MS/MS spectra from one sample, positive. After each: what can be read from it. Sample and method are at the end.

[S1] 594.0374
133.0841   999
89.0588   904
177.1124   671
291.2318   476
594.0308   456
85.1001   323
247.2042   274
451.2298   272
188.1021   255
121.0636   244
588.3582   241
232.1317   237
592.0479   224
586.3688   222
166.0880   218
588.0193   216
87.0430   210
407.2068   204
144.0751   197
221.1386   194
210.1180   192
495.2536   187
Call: Small ions: 89.0588 C4H9O2+, 87.0430 C4H7O2+, 85.1001 C6H13+. Commonly read as 89.0588 (polyethylene glycol unit), though other structures fit. Retention 369 s.

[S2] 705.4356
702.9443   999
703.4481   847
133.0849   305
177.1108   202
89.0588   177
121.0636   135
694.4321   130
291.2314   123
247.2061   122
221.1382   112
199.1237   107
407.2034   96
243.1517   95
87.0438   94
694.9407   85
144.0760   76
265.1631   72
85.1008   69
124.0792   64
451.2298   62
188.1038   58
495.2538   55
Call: Small ions: 144.0760 C5H10N3O2+, 89.0588 C4H9O2+, 87.0438 C4H7O2+, 85.1008 C6H13+. Commonly read as 89.0588 (polyethylene glycol unit), though other structures fit. Retention 373 s.

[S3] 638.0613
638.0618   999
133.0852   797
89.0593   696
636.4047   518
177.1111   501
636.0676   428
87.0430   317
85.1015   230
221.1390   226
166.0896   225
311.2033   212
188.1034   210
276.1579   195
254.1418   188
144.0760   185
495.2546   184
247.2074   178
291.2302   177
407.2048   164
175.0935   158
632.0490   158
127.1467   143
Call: Small ions: 144.0760 C5H10N3O2+, 127.1467 C9H19+, 89.0593 C4H9O2+, 87.0430 C4H7O2+, 85.1015 C6H13+. Commonly read as 89.0593 (polyethylene glycol unit), though other structures fit. Retention 368 s.

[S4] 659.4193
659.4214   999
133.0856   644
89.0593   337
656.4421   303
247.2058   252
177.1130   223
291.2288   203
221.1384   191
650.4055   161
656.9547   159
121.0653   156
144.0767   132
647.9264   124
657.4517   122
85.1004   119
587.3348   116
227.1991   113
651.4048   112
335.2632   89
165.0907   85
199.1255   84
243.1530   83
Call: Small ions: 133.0856 C6H13O3+, 89.0593 C4H9O2+, 85.1004 C6H13+. Commonly read as 133.0856 (polyethylene glycol unit), 89.0593 (polyethylene glycol unit), though other structures fit. Retention 375 s.

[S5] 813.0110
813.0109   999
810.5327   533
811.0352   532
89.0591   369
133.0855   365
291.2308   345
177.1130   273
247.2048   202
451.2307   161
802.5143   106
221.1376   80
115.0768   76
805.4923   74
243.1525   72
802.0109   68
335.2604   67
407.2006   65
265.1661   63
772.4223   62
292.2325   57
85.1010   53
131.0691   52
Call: Small ions: 133.0855 C6H13O3+, 89.0591 C4H9O2+, 85.1010 C6H13+. Commonly read as 133.0855 (polyethylene glycol unit), 89.0591 (polyethylene glycol unit), though other structures fit. Retention 371 s.

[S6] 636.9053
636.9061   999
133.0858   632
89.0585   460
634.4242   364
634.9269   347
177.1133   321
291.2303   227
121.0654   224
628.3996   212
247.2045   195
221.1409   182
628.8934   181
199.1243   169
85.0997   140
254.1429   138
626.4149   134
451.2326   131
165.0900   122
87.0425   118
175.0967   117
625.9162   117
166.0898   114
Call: Small ions: 133.0858 C6H13O3+, 89.0585 C4H9O2+. Commonly read as 133.0858 (polyethylene glycol unit), 89.0585 (polyethylene glycol unit), though other structures fit. Retention 374 s.

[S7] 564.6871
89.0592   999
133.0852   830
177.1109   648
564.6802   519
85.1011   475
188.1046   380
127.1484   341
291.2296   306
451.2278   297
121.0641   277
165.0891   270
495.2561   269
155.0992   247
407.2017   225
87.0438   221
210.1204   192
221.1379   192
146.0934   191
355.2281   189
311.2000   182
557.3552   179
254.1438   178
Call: Small ions: 133.0852 C6H13O3+, 89.0592 C4H9O2+, 87.0438 C4H7O2+, 85.1011 C6H13+. Commonly read as 133.0852 (polyethylene glycol unit), 89.0592 (polyethylene glycol unit), though other structures fit. Retention 370 s.

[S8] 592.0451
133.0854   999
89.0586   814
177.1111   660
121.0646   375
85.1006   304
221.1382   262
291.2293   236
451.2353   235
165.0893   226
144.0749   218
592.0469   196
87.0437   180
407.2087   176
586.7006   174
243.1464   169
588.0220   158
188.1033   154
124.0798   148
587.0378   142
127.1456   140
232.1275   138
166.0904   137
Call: Small ions: 133.0854 C6H13O3+, 121.0646 C8H9O+, 89.0586 C4H9O2+, 87.0437 C4H7O2+, 85.1006 C6H13+. Commonly read as 133.0854 (polyethylene glycol unit), 89.0586 (polyethylene glycol unit), though other structures fit. Retention 369 s.

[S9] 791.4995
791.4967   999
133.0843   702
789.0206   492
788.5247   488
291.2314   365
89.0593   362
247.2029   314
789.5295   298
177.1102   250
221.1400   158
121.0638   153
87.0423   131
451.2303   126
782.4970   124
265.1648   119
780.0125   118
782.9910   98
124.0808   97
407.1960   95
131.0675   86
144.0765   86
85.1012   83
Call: Small ions: 89.0593 C4H9O2+, 85.1012 C6H13+. Commonly read as 89.0593 (polyethylene glycol unit), though other structures fit. Retention 371 s.

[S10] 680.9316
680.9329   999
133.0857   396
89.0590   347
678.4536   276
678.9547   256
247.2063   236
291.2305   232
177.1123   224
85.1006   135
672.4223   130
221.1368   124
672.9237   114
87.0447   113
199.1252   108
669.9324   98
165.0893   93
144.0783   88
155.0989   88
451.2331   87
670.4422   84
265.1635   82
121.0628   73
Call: Small ions: 133.0857 C6H13O3+, 89.0590 C4H9O2+, 85.1006 C6H13+. Commonly read as 133.0857 (polyethylene glycol unit), 89.0590 (polyethylene glycol unit), though other structures fit. Retention 374 s.

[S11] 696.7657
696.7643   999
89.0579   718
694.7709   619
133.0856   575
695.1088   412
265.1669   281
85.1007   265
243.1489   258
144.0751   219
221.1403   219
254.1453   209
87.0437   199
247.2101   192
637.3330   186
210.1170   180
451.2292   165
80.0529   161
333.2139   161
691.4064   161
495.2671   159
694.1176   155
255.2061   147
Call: Small ions: 133.0856 C6H13O3+, 87.0437 C4H7O2+, 85.1007 C6H13+. Commonly read as 133.0856 (polyethylene glycol unit), though other structures fit. Retention 367 s.

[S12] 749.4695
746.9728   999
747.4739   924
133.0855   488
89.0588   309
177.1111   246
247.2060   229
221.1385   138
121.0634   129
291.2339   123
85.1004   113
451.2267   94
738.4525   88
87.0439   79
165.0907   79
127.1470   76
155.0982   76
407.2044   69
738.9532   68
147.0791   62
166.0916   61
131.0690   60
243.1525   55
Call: Small ions: 133.0855 C6H13O3+, 127.1470 C9H19+, 89.0588 C4H9O2+, 87.0439 C4H7O2+, 85.1004 C6H13+. Commonly read as 133.0855 (polyethylene glycol unit), 89.0588 (polyethylene glycol unit), though other structures fit. Retention 371 s.

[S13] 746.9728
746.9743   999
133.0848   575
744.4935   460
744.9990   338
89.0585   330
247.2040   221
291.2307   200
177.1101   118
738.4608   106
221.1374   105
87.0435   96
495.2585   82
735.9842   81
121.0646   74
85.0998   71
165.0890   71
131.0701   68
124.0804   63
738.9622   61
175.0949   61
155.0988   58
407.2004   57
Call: Small ions: 131.0701 C6H11O3+, 121.0646 C8H9O+, 89.0585 C4H9O2+, 87.0435 C4H7O2+. Commonly read as 89.0585 (polyethylene glycol unit), though other structures fit. Retention 373 s.

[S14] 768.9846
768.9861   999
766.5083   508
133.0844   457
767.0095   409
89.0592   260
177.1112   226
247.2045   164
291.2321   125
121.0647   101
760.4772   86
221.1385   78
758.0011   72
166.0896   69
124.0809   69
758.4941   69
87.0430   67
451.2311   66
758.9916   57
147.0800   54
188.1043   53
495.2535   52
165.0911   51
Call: Small ions: 121.0647 C8H9O+, 89.0592 C4H9O2+, 87.0430 C4H7O2+. Commonly read as 89.0592 (polyethylene glycol unit), though other structures fit. Retention 372 s.

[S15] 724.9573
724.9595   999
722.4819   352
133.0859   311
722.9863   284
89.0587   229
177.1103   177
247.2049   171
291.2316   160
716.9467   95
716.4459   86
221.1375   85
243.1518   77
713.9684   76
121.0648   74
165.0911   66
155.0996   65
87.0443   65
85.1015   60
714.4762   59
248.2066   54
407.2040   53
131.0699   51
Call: Small ions: 165.0911 C10H13O2+, 133.0859 C6H13O3+, 131.0699 C6H11O3+, 121.0648 C8H9O+, 89.0587 C4H9O2+, 87.0443 C4H7O2+, 85.1015 C6H13+. Commonly read as 133.0859 (polyethylene glycol unit), 89.0587 (polyethylene glycol unit), though other structures fit. Retention 372 s.

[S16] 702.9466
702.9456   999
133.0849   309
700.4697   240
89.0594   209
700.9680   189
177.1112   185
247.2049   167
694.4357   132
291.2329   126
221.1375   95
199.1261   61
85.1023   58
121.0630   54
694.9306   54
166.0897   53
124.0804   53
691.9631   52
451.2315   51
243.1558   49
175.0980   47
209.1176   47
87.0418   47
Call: Small ions: 89.0594 C4H9O2+. Commonly read as 89.0594 (polyethylene glycol unit), though other structures fit. Retention 372 s.

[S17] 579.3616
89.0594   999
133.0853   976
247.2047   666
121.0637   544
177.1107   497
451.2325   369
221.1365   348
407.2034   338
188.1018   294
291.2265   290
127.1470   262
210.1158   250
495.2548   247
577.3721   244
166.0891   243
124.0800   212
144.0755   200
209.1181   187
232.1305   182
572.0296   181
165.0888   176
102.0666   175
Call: Small ions: 144.0755 C5H10N3O2+, 133.0853 C6H13O3+, 127.1470 C9H19+, 89.0594 C4H9O2+. Commonly read as 133.0853 (polyethylene glycol unit), 89.0594 (polyethylene glycol unit), though other structures fit. Retention 369 s.

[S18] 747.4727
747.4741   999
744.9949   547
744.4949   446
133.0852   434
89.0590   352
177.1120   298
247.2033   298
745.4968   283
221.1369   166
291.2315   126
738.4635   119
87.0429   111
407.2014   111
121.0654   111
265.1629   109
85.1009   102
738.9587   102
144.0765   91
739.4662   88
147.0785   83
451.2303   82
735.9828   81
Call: Small ions: 89.0590 C4H9O2+, 87.0429 C4H7O2+, 85.1009 C6H13+. Commonly read as 89.0590 (polyethylene glycol unit), though other structures fit. Retention 372 s.

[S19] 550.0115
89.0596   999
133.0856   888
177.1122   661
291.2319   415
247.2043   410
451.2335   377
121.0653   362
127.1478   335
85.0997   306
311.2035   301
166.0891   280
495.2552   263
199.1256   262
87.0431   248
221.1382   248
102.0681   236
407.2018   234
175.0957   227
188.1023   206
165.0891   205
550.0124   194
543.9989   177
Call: Small ions: 133.0856 C6H13O3+, 127.1478 C9H19+, 89.0596 C4H9O2+, 87.0431 C4H7O2+. Commonly read as 133.0856 (polyethylene glycol unit), 89.0596 (polyethylene glycol unit), though other structures fit. Retention 371 s.

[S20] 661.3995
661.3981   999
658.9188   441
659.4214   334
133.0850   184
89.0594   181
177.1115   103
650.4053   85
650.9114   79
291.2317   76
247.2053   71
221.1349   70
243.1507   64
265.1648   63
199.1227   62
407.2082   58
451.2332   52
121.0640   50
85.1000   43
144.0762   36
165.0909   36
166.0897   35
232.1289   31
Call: Best ion formula, uncertain: C30H61O15+. Retention 374 s.

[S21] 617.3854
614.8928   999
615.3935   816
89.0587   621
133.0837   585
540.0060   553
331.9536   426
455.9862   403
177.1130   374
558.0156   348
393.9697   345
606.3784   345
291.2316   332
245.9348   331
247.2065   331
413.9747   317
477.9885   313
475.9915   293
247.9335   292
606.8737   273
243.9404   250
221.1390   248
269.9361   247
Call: Best ion formula, uncertain: C30H58NaO11+. The call may need more than this one scan. Retention 375 s.

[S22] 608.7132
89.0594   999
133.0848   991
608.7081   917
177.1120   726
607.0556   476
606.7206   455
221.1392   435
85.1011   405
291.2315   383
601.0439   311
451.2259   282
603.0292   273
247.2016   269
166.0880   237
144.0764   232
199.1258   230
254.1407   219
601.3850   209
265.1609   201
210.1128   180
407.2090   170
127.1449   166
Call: Small ions: 89.0594 C4H9O2+, 85.1011 C6H13+. Commonly read as 89.0594 (polyethylene glycol unit), though other structures fit. Retention 369 s.

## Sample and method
Species: Homo sapiens
Acquired on: maXis
Study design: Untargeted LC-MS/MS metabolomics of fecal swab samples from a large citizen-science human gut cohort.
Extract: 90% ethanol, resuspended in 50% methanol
Material: feces
Clinical group: healthy
Project: AmericanGut3K dataset
